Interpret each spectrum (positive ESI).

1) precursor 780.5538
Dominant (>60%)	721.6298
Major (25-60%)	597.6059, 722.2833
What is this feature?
Ion formula C42H80NNaO8P+; adduct and structure open. This scan alone may not settle the call. Some main peaks are unassigned, so the spectrum may be mixed. RT = 18.8 min

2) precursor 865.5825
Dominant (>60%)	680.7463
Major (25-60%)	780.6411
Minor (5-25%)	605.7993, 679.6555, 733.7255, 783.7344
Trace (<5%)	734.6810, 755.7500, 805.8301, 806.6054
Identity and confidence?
Tentative composition C45H86O13P+. Another ion of the same compound would help confirm this. Some main peaks are unassigned, so the spectrum may be mixed. RT = 19.0 min

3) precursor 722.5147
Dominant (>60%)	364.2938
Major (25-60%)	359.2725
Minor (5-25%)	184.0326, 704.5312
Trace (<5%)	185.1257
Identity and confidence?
Tentative composition C41H73NO7P+. This scan alone may not settle the call. RT = 19.0 min

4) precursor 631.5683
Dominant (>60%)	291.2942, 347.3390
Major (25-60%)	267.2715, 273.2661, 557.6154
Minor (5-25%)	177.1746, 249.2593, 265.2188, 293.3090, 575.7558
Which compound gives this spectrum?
Tentative composition C41H75O4+. Some main peaks are unassigned, so the spectrum may be mixed. RT = 19.3 min

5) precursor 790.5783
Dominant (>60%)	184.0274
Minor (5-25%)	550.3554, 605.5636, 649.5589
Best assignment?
Tentative composition C46H81NO7P+. RT = 19.3 min

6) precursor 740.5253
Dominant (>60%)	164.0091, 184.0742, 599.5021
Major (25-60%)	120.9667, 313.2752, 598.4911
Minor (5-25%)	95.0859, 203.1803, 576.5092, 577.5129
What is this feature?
Ion formula C41H75NO8P+; adduct and structure open. RT = 19.3 min

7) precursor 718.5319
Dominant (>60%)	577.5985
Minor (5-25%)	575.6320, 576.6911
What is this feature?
Tentative composition C39H75NO8P+. The selected precursor is its M+2 isotope peak. RT = 19.3 min

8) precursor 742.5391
Dominant (>60%)	146.9825 [C2H5NaO4P+]
Major (25-60%)	184.0742, 537.4903 [C34H65O4+], 559.4722
Minor (5-25%)	683.4655 [C36H69NaO8P+ (loss of C3H9N)], 742.5396 [C39H78NNaO8P+ (precursor)]
Annotation?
Likely the lipid PC 31:0 (C39H78NO8P, [M+Na]+). RT = 19.5 min

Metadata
Species: Homo sapiens
Acquired on: LTQ Orbitrap Velos
Preparation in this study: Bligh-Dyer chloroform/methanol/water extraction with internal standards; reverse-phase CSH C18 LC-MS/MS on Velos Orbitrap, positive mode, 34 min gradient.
Treatment: viral protein NSP13 plasmid
Material: cells
Time: 48 h
Strain: HEK293T
Project: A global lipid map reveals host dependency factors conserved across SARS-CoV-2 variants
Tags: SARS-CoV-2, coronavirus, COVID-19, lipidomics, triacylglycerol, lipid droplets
